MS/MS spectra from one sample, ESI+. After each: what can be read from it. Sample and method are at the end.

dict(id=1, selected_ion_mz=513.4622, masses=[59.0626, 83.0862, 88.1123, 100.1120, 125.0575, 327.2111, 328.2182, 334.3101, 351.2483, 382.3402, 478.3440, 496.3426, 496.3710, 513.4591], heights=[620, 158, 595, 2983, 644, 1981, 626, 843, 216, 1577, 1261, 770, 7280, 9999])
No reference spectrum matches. No formula scored well. Fragments with one fitting formula: 100.1120 C6H14N+, 88.1123 C5H14N+. RT 4.1 min.

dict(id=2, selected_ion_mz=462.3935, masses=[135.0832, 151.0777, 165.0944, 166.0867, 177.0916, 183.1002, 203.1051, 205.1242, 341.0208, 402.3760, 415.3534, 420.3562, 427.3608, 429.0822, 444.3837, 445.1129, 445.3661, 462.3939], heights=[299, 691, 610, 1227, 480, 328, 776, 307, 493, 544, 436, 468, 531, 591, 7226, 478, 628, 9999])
Tentative composition C29H52NO3+. This scan alone may not settle the call. RT 4.1 min.

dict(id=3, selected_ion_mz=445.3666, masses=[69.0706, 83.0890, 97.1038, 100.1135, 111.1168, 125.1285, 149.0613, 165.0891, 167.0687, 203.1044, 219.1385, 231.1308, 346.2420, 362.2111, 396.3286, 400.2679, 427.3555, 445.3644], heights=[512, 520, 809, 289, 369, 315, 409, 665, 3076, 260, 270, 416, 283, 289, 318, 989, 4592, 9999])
Composition C29H49O3+; not identified further. RT 3.7 min.

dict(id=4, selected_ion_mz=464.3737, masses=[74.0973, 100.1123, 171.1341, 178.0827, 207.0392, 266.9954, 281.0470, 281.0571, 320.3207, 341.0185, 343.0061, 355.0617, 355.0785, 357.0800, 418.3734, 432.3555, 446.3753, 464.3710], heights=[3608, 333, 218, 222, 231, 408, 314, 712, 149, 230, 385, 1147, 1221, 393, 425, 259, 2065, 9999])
Tentative composition C28H50NO4+. This scan alone may not settle the call. RT 4.1 min.

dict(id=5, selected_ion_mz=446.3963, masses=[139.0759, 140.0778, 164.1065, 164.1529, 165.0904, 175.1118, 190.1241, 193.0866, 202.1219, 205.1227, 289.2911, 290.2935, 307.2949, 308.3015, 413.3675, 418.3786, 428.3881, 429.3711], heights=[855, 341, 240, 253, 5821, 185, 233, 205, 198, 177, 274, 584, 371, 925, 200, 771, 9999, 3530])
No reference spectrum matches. Tentative formulas, best first: C29H52NO2+ (score 0.84, explains 67%). The first would be C29H51NO2 as [M+H]+. Mass differences fit NH3 to 429.3711, H2O to 428.3881. RT 5.0 min.

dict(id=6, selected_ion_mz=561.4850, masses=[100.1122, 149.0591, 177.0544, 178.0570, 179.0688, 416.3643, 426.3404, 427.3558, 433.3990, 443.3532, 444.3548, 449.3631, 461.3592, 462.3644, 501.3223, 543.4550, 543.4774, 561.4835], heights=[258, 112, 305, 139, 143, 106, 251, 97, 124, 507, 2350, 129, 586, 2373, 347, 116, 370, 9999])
Tentative composition C36H65O4+. Another ion of the same compound would help confirm this. RT 4.4 min.

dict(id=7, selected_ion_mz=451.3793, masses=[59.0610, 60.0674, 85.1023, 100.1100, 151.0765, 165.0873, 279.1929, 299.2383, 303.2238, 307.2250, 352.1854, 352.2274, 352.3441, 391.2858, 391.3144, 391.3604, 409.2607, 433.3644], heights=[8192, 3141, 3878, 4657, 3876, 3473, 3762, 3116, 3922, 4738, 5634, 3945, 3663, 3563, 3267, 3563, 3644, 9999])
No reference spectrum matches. No formula scored well. Mass differences fit C2H4O2 to 391.3604. Fragments with one fitting formula: 85.1023 C6H13+, 59.0610 C2H7N2+. RT 4.8 min.

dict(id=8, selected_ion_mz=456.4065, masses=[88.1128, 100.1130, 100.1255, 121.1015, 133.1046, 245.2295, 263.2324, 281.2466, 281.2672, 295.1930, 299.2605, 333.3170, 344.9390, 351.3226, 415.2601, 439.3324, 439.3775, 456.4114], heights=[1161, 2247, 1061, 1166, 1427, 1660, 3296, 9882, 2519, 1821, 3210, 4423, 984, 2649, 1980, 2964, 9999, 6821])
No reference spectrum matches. Tentative formulas, best first: C27H54NO4+ (score 0.50, explains 39%). Fragments with one fitting formula: 121.1015 C9H13+, 100.1130 C6H14N+, 88.1128 C5H14N+. RT 4.1 min.

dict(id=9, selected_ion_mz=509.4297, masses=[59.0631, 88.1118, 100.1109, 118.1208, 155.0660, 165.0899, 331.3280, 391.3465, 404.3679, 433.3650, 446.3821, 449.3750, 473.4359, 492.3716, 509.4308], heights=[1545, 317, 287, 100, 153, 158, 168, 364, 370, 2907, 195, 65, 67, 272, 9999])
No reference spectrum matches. No formula scored well. Fragments with one fitting formula: 100.1109 C6H14N+, 88.1118 C5H14N+. RT 4.7 min.

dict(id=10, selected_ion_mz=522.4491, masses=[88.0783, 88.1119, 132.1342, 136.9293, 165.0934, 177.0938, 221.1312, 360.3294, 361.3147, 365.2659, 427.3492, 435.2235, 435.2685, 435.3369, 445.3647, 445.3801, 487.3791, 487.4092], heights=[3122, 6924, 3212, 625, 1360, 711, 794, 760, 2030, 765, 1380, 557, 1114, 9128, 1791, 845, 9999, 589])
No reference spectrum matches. No formula scored well. Fragments with one fitting formula: 88.1119 C5H14N+. RT 4.5 min.

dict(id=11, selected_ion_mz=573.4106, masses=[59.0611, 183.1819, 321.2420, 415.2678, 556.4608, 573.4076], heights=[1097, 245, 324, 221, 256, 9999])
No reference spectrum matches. Tentative formulas, best first: C30H57N2O8+ (score 0.08, explains 68%). Fragments with one fitting formula: 59.0611 C2H7N2+. RT 4.0 min.

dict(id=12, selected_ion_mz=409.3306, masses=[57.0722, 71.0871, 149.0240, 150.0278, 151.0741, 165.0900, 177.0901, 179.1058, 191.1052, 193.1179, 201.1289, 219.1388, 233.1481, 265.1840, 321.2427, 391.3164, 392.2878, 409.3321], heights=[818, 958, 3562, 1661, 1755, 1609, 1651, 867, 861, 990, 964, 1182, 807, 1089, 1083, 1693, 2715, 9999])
Tentative composition C25H45O4+. This scan alone may not settle the call. RT 4.9 min.

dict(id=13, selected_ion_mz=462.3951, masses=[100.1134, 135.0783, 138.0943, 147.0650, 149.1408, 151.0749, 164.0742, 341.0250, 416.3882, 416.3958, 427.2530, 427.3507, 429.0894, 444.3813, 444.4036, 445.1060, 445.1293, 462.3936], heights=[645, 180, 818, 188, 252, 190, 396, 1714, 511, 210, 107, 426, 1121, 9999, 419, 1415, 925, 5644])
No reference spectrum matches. Tentative formulas, best first: C29H52NO3+ (score 0.86, explains 30%). The first would be C29H51NO3 as [M+H]+. RT 4.6 min.

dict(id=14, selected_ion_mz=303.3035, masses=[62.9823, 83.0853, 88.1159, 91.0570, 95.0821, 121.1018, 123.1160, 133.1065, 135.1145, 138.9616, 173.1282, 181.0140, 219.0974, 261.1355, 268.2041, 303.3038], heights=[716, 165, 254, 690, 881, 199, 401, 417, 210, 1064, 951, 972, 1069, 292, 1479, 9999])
Tentative composition C22H39+. Another ion of the same compound would help confirm this. RT 4.5 min.

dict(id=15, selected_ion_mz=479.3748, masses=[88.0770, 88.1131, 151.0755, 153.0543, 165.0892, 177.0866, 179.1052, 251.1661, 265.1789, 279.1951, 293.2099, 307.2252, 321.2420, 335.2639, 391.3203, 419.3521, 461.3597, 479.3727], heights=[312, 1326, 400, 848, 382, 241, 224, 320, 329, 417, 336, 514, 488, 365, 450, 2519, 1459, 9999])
Tentative composition C29H51O5+. Possibly formed in the source. RT 4.1 min.

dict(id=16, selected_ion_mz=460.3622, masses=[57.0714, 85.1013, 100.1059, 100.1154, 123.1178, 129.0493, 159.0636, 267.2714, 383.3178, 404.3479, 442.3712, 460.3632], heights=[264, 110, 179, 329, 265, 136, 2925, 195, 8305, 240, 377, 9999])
Tentative composition C25H50NO6+. RT 4.7 min.

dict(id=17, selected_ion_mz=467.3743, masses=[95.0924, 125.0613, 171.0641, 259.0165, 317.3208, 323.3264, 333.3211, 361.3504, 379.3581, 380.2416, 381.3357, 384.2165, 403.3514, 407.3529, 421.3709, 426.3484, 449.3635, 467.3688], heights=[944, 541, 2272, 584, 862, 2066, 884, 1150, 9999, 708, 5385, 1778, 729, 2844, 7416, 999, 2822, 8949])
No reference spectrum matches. No formula scored well. Mass differences fit H2O to 449.3635, CH2O2 to 421.3709, C2H4O2 to 407.3529. RT 4.4 min.

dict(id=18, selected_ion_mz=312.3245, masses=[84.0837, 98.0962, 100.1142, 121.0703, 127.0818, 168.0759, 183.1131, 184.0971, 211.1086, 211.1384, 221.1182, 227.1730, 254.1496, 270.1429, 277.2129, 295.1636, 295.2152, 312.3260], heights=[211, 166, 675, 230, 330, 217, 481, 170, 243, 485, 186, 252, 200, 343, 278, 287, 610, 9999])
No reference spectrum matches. No formula scored well. Fragments with one fitting formula: 98.0962 C6H12N+. RT 4.4 min.

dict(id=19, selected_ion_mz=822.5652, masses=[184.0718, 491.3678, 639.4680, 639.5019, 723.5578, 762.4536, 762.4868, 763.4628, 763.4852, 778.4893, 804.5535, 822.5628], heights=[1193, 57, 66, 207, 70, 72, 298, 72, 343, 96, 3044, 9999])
Probably PC 38:6;O, C46H80NO9P, as [M+H]+. RT 4.6 min.

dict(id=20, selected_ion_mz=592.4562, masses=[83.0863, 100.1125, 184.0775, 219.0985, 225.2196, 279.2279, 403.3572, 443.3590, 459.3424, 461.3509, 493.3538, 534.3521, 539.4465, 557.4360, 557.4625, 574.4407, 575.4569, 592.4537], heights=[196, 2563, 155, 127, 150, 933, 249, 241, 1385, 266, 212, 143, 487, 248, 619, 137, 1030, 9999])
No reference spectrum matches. No formula scored well. Fragments with one fitting formula: 100.1125 C6H14N+, 83.0863 C6H11+. RT 3.9 min.

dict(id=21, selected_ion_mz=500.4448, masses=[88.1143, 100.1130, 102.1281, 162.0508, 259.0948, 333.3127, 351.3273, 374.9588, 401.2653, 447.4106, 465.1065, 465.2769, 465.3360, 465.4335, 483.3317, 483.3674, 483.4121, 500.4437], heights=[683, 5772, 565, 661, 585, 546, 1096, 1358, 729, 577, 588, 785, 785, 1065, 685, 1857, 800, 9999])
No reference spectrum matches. No formula scored well. Fragments with one fitting formula: 102.1281 C6H16N+, 100.1130 C6H14N+. RT 3.7 min.

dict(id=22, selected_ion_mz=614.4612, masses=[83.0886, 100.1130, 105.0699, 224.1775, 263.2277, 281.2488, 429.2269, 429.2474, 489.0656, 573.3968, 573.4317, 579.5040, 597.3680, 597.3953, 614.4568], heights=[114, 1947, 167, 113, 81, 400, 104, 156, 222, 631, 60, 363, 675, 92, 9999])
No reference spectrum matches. No formula scored well. Fragments with one fitting formula: 105.0699 C8H9+, 100.1130 C6H14N+. RT 4.0 min.

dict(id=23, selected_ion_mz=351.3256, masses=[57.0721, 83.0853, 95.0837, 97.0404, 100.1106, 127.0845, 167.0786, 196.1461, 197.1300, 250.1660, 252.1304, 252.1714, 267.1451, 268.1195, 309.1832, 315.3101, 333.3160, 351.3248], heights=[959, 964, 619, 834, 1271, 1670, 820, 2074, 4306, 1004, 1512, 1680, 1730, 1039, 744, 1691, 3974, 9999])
Tentative composition C23H43O2+. Another ion of the same compound would help confirm this. RT 4.0 min.

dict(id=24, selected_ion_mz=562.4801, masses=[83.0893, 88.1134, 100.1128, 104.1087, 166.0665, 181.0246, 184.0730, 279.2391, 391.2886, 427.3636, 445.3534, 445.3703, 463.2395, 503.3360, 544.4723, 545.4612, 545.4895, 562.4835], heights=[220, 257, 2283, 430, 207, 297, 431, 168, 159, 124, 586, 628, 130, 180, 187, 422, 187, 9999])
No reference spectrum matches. Tentative formulas, best first: C35H64NO4+ (score 0.77, explains 45%). The first would be C35H63NO4 as [M+H]+. Fragments with one fitting formula: 100.1128 C6H14N+. RT 3.8 min.

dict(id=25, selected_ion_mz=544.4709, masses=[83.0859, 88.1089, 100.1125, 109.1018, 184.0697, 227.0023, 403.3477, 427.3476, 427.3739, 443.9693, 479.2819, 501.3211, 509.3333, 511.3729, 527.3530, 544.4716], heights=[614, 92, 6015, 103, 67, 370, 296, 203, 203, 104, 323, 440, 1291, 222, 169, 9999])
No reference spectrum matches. No formula scored well. Fragments with one fitting formula: 100.1125 C6H14N+, 83.0859 C6H11+. RT 4.8 min.

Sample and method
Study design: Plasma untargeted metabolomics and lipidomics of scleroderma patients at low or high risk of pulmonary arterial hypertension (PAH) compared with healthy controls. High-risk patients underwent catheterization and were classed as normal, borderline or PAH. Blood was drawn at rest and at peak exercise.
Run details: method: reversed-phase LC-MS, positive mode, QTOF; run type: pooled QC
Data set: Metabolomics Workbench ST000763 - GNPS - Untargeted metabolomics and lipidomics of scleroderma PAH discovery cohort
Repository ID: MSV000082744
